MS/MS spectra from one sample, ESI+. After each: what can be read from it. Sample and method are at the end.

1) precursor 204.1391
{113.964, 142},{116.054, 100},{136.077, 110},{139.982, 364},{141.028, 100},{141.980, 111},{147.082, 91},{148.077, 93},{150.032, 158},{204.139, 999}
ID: Precursor loses C4H8 to 148.077, C5H8 to 136.077. Retention 209 s.

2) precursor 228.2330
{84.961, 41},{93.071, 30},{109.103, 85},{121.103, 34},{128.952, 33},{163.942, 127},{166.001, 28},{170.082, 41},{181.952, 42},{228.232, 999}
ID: Tentative composition C14H30NO+. Retention 210 s.

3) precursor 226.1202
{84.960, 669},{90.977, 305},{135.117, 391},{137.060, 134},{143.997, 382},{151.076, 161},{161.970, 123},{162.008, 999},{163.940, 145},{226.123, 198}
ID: Low-mass fragments fit 135.117 C10H15+. Retention 206 s.

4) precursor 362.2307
{81.071, 53} <C6H9+>,{113.001, 130},{149.024, 215} <C8H5O3+>,{158.966, 52},{169.026, 493},{332.193, 73},{344.222, 594} <C21H30NO3+ (loss of H2O)>,{345.232, 192} <C21H31NO3+•>,{346.170, 64},{362.233, 999} <C21H32NO4+ (precursor)>
ID: Tentative composition C21H32NO4+. A better scan would help confirm this. Confidence 0.71. Retention 211 s.

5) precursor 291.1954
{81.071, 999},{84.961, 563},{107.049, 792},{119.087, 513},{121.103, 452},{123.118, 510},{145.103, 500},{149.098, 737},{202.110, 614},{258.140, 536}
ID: Ion formula C18H27O3+; adduct and structure open. Retention 206 s.

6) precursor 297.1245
{105.070, 999} <C8H9+>,{106.073, 92},{132.081, 86} <C9H10N+>,{166.050, 106} <C8H8NO3+>,{232.928, 181},{236.107, 81} <C16H14NO+ (loss of CH3NO2)>,{250.939, 121},{269.129, 67} <C16H17N2O2+ (loss of CO)>,{280.097, 124} <C17H14NO3+ (loss of NH3)>,{297.123, 505} <C17H17N2O3+ (precursor)>
ID: Tentative composition C17H17N2O3+. Confidence 0.83. Retention 204 s.
Possible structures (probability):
- CCc1cc(=O)oc2nc(CCc3ccccc3)[nH]c(=O)c12 as [M+H]+ (0.05)
- COc1cc2c(cc1O)N=CC1CC3C=CC=CC3N1C2=O as [M+H]+ (0.04)
- O=C(O)C1=CC(=CC=NCCc2ccccc2)CC(C(=O)O)N1 as [M+H-H2O]+ (0.04)
- not listed (0.87)

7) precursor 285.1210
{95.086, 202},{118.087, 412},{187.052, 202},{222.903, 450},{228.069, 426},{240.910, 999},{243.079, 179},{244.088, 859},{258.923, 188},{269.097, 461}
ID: Low-mass fragments fit 95.086 C7H11+. Retention 203 s.

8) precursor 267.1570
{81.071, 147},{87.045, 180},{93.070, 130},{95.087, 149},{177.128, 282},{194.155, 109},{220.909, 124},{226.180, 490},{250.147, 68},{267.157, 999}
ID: Tentative composition C13H24NaO4+. Retention 203 s.

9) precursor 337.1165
{160.040, 171} <C9H6NO2+>,{172.074, 346} <C9H11NNaO+>,{188.035, 130} <C10H6NO3+>,{221.121, 55},{232.931, 115},{250.942, 51},{264.100, 239} <C15H15NNaO2+ (loss of C2H3NO2)>,{319.105, 999} <C17H16N2NaO3+ (loss of H2O)>,{320.109, 233},{337.117, 363} <C17H18N2NaO4+ (precursor)>
ID: Likely formula C17H18N2O4 ([M+Na]+, ion C17H18N2NaO4+). Confidence 0.78. Retention 205 s.

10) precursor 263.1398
{98.097, 56} <C6H12N+>,{110.061, 27} <C6H8NO+>,{138.055, 81} <C7H8NO2+>,{150.044, 42},{166.050, 289} <C8H8NO3+ (loss of C6H11N)>,{178.050, 41} <C9H8NO3+ (loss of C5H11N)>,{193.060, 46} <C9H9N2O3+ (loss of C5H10)>,{219.113, 52} <C12H15N2O2+ (loss of C2H4O)>,{219.153, 28},{263.139, 999} <C14H19N2O3+ (precursor)>
ID: Likely formula C14H18N2O3 ([M+H]+, ion C14H19N2O3+). Confidence 0.88. Retention 199 s.

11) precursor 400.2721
{90.055, 636} <C3H8NO2+>,{95.086, 90} <C7H11+>,{121.066, 248},{129.055, 105} <C6H9O3+>,{138.130, 96},{177.056, 221},{184.133, 999} <C10H18NO2+>,{212.168, 312},{232.931, 245},{258.174, 377}
ID: Tentative composition C21H38NO6+. A better scan would help confirm this. Confidence 0.67. Retention 196 s.

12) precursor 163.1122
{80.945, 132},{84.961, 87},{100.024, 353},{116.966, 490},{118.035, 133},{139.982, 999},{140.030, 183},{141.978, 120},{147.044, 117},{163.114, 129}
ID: Ion formula C11H15O+; adduct and structure open. Possibly formed in the source. Some main peaks are unassigned, so the spectrum may be mixed. Retention 201 s.

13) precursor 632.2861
{152.057, 433} <C7H8N2O2+•>,{162.024, 281} <C8H6N2S+•>,{179.051, 348} <C8H9N3S+•>,{233.062, 207} <C4H13N2O9+>,{321.155, 219} <C14H25O8+>,{357.152, 130},{364.201, 255},{467.230, 367},{485.232, 999} <C23H37N2O7S+>,{486.243, 384}
ID: Likely formula C28H45N3O11S ([M+H]+, ion C28H46N3O11S+). A better scan would help confirm this. Confidence 0.79. Retention 199 s.

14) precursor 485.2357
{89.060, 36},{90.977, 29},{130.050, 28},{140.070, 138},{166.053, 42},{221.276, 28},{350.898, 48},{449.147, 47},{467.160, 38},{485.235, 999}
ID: Low-mass fragments fit 130.050 C5H8NO3+, 89.060 C4H9O2+. Retention 201 s.

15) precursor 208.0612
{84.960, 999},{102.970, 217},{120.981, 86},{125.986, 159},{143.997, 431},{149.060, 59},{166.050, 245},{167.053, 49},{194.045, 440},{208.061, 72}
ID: Reads as calcium adduct ion (CaC4H14N3O4+). Confidence 0.65. Retention 210 s.

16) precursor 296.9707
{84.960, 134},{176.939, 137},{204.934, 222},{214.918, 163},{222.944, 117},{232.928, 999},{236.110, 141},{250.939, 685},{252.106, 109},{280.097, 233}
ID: Reads as inorganic or metal-containing ion. Confidence 0.80. Retention 194 s.

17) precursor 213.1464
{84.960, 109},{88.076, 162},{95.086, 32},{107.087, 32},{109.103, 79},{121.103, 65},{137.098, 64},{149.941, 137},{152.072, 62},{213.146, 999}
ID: No annotation. Retention 205 s.

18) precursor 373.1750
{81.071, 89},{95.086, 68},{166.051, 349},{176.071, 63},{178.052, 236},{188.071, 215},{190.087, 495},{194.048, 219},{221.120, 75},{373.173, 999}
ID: Low-mass fragments fit 95.086 C7H11+. Tentative formulas, best first: C20H25N2O5+ (72% of fragment height). Retention 211 s.

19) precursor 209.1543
{84.960, 232},{109.065, 999} <C7H9O+>,{109.101, 164} <C8H13+>,{110.068, 92},{123.081, 104} <C8H11O+ (loss of C5H10O)>,{135.081, 345} <C9H11O+ (loss of C4H10O)>,{173.133, 101} <C13H17+ (loss of 2 H2O)>,{191.143, 308} <C13H19O+ (loss of H2O)>,{192.102, 76},{209.154, 98} <C13H21O2+ (precursor)>
ID: Likely formula C13H20O2 ([M+H]+, ion C13H21O2+). Confidence 0.84. Retention 193 s.

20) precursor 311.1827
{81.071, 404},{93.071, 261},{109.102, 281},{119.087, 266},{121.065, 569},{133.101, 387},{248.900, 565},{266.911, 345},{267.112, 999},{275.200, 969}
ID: Low-mass fragments fit 133.101 C10H13+. Retention 212 s.

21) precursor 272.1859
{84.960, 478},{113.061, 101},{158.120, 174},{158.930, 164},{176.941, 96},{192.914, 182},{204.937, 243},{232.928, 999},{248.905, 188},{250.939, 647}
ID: Reads as inorganic or metal-containing ion. Confidence 0.80. Retention 202 s.

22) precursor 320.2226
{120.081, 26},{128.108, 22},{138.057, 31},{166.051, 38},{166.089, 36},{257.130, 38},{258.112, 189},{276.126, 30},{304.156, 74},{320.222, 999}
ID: Tentative composition C19H30NO3+. This spectrum alone may not be enough to confirm it. Retention 193 s.

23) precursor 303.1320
{90.977, 85},{138.091, 174} <C8H12NO+>,{160.037, 141} <C7H7NNaO2+>,{188.032, 206} <C8H7NNaO3+>,{230.115, 346} <C12H17NNaO2+ (loss of C2H3NO2)>,{271.144, 308},{272.152, 73},{285.121, 999} <C14H18N2NaO3+ (loss of H2O)>,{286.124, 170},{303.136, 181}
ID: Likely formula C14H20N2O4 ([M+Na]+, ion C14H20N2NaO4+). Another ion of the same compound would help confirm this. Confidence 0.81. Retention 202 s.

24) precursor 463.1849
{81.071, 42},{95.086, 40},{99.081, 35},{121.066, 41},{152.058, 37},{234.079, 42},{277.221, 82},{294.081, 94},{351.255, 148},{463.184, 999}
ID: Tentative composition C24H28N2NaO6+. Another ion of the same compound would help confirm this. Retention 192 s.

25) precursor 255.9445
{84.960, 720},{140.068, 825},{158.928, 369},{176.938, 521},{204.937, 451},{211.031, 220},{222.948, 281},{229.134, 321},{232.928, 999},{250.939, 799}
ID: Reads as inorganic or metal-containing ion. Confidence 0.80. Retention 191 s.

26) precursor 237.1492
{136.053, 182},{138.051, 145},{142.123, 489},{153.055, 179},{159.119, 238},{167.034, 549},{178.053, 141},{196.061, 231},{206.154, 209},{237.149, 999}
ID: Ion formula C14H21O3+; adduct and structure open. A better scan would help confirm this. Some main peaks are unassigned, so the spectrum may be mixed. Retention 200 s.

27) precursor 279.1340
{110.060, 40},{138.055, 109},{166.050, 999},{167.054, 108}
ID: Low-mass fragments fit 138.055 C7H8NO2+. Tentative formulas, best first: C14H19N2O4+ (47% of fragment height). Retention 190 s.

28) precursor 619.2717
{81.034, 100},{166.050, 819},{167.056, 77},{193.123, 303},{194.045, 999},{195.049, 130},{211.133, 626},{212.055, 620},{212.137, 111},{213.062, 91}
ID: Low-mass fragments fit 81.034 C5H5O+. Retention 192 s.

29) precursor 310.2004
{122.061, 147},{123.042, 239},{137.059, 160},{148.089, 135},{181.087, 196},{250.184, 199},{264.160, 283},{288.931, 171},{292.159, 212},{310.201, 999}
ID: Tentative composition C17H28NO4+. A better scan would help confirm this. Retention 199 s.

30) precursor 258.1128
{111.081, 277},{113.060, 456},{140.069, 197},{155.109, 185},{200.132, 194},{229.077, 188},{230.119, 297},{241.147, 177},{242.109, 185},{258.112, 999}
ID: Tentative composition C15H16NO3+. Retention 192 s.

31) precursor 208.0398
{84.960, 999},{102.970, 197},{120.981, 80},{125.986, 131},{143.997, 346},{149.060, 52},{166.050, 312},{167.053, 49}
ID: Reads as calcium adduct ion (CaC7H10N3O2+). A better scan would help confirm this. Confidence 0.79. Retention 204 s.

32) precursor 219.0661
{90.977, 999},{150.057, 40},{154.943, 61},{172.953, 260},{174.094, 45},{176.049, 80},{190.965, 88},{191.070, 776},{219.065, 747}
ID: Ion formula C12H11O4+; adduct and structure open. A better scan would help confirm this. Retention 197 s.

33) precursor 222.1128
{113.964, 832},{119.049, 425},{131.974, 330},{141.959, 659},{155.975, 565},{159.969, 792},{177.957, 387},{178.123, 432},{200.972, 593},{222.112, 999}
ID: Ion formula C12H16NO3+; adduct and structure open. A better scan would help confirm this. Some main peaks are unassigned, so the spectrum may be mixed. Retention 207 s.

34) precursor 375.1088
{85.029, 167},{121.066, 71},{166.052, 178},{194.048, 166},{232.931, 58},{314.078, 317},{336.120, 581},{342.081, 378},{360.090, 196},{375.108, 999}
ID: Likely formula C19H18O8 ([M+H]+, ion C19H19O8+). Some main peaks are unassigned, so the spectrum may be mixed. Retention 189 s.

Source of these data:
Source: Zea mays
Mass spectrometer: Q-Exactive
Preparation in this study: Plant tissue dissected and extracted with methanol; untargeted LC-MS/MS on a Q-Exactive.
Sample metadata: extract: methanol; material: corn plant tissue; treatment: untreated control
Dataset: Corn-Bacillus Interaction V
